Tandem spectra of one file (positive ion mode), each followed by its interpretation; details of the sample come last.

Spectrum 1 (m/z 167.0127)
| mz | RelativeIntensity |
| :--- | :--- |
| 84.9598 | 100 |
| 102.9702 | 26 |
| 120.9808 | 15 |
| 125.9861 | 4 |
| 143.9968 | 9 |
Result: Likely inorganic or metal-containing ion. Retention 350 s.

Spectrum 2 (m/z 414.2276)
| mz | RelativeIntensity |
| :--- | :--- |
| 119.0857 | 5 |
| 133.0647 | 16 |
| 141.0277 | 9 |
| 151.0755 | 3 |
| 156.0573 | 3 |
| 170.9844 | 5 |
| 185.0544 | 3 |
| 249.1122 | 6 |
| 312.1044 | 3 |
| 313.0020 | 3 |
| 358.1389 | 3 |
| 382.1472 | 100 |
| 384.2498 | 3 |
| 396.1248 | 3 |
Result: The ion is C24H32NO5+. This scan alone may not settle the call. Some main peaks are unassigned, so the spectrum may be mixed. Retention 347 s.

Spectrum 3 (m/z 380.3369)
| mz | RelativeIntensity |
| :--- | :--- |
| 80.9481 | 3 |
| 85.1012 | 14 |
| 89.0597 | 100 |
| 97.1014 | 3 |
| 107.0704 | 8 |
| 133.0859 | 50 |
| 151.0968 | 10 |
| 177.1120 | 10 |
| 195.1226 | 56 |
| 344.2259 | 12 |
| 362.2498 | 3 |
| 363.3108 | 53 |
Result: [M+NH4]+ of C20H42O5; probably 3,6,9,12-Tetraoxatetracosan-1-ol, CCCCCCCCCCCCOCCOCCOCCOCCO or a near isomer. Likely class: Organooxygen compounds. Retention 350 s.
Peaks: 85.1012 = C6H13+ | 107.0704 = C4H11O3+ | 151.0968 = C6H15O4+ | 195.1226 = C8H19O5+ (loss of C12H27N) | 363.3108 = C20H43O5+ (loss of NH3)
Possible structures for C20H42O5 [M+NH4]+ (probability): 3,6,9,12-Tetraoxatetracosan-1-ol, CCCCCCCCCCCCOCCOCCOCCOCCO: 82% | 2-[2-[2-[2-(3-methylundecoxy)ethoxy]ethoxy]ethoxy]ethanol, CCCCCCCCC(C)CCOCCOCCOCCOCCO: 6% | none of these: 12%

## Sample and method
Sample origin: Homo sapiens
Instrument: Q Exactive
Run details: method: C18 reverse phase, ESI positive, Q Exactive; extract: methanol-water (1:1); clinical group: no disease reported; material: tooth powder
Project: phase2 1000 teeth
